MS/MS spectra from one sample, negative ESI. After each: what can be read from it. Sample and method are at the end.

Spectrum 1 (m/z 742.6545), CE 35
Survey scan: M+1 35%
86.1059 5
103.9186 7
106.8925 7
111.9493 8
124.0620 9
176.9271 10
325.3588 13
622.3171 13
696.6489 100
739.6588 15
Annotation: Best ion formula, uncertain: C44H88NO7-. Observed at 609 s.
Peak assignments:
124.0620: C3H10NO4-
696.6489: C43H86NO5-

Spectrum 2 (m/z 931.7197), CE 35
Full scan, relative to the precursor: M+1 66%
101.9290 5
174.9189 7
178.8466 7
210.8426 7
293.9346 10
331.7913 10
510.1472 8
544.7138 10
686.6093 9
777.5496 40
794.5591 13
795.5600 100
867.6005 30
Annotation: Best ion formula, uncertain: C56H99O10-. A better scan would help confirm this. Much of the strong signal is not assigned to this ion. Observed at 594 s.

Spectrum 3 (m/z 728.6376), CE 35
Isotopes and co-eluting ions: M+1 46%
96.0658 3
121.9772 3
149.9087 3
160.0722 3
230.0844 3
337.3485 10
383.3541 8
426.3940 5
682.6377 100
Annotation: Ion C43H86NO7-, likely [M+HCOO]- of C42H85NO5; structure open. Likely class: Sphingolipids. Observed at 594 s.
Peak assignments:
337.3485: C23H45O-
426.3940: C26H52NO3-
682.6377: C42H84NO5-

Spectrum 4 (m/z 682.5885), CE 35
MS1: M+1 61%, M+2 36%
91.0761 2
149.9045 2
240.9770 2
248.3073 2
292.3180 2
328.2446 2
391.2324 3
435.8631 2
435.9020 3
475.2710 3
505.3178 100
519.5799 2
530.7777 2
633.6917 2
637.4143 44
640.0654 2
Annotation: Best ion formula, uncertain: C42H81ClNO3-. Another ion of the same compound would help confirm this. Much of the strong signal is not assigned to this ion. Observed at 599 s.

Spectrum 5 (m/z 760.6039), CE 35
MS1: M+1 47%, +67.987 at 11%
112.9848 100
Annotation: A weak lead: Cer 42:2;O2, C42H81NO3, [M+CF3COO]-. Another ion of the same compound would help confirm this. Observed at 592 s.
Peak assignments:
112.9848: C2F3O2-

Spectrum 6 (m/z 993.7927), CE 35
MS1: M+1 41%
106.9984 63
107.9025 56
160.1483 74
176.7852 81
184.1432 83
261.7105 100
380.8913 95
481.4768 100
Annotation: Best ion formula, uncertain: C66H105O6-. A better scan would help confirm this. Much of the strong signal is not assigned to this ion. Observed at 595 s.

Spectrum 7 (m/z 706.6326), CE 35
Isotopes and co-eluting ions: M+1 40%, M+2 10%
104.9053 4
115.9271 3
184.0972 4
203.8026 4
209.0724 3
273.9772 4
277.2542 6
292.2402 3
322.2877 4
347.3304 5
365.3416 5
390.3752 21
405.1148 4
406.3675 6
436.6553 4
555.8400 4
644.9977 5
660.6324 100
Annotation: A weak lead: Cer 43:2;O2, C43H83NO3, [M+HCOO]-. Observed at 605 s.
Peak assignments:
277.2542: C19H33O-
347.3304: C24H43O-
365.3416: C24H45O2-
390.3752: C26H48NO-
406.3675: C26H48NO2-
660.6324: C43H82NO3-

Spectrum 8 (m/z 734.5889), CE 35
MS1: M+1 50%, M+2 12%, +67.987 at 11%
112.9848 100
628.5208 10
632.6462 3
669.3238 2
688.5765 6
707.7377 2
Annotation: Best ion formula, uncertain: C42H81NNaO7-. Another ion of the same compound would help confirm this. Observed at 596 s.
Peak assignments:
112.9848: C2H2NaO4-
628.5208: C38H71NNaO4-

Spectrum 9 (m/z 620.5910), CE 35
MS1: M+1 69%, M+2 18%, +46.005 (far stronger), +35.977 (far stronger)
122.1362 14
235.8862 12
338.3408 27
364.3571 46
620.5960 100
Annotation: Probably Cer 40:1;O2, C40H79NO3, as [M-H]-. A better scan would help confirm this. Observed at 594 s.
Peak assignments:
338.3408: C22H44NO-
364.3571: C24H46NO-
620.5960: C40H78NO3- precursor

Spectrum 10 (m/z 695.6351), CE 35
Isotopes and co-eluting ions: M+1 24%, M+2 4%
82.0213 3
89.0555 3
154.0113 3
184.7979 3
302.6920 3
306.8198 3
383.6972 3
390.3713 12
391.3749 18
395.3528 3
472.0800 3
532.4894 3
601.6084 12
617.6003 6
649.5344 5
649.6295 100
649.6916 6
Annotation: The ion is C43H84NO5-. The selected precursor is its M+1 isotope peak. Observed at 603 s.

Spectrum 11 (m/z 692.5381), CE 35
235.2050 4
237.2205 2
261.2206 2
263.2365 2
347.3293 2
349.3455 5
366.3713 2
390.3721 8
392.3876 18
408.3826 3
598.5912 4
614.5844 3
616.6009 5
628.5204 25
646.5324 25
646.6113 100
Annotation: Reads as inorganic or metal-containing ion. A better scan would help confirm this. The spectrum may be mixed. Observed at 601 s.

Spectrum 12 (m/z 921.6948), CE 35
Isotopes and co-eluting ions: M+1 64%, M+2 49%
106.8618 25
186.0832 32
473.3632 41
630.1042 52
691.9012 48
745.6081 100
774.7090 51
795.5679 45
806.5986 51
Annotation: Best ion formula, uncertain: C61H93O6-. Observed at 602 s.
Peak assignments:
473.3632: C30H49O4-
745.6081: C50H81O4-

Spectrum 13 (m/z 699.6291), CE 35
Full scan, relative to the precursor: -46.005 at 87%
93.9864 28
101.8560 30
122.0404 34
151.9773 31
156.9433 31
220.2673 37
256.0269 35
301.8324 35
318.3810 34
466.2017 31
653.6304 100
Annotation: Best ion formula, uncertain: C42H84NO6-. The selected precursor is its M+1 isotope peak. Observed at 597 s.

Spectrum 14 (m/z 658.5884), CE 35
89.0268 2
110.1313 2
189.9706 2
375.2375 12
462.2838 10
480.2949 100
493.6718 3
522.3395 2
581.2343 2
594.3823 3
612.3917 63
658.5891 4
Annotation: Best ion formula, uncertain: C40H81ClNO3-. Another ion of the same compound would help confirm this. Much of the strong signal is not assigned to this ion. The spectrum may be mixed. Observed at 608 s.

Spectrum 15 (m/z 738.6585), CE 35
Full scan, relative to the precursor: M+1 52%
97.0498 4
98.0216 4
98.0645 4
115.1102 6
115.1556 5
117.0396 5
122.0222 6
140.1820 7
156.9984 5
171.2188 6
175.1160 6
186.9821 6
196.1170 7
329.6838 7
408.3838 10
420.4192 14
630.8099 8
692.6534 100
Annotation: Best ion formula, uncertain: C45H88NO6-. Likely class: Sphingolipids. Observed at 607 s.
Peak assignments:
196.1170: C7H18NO5-
408.3838: C26H50NO2-
420.4192: C28H54NO-
692.6534: C44H86NO4-

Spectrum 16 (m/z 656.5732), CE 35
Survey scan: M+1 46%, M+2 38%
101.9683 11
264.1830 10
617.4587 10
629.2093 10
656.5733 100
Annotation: Best ion formula, uncertain: C40H79ClNO3-. Another ion of the same compound would help confirm this. Observed at 596 s.

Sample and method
Sample origin: Homo sapiens
Acquired on: Obitrap ID-X Tribrid
Method: HILIC, negative ESI, metabolomics
Material: tibial bone
Decomposition stage: Fresh
Time: 2-10 days (fresh, pre-placement)
Clinical group: deceased body donor
Title: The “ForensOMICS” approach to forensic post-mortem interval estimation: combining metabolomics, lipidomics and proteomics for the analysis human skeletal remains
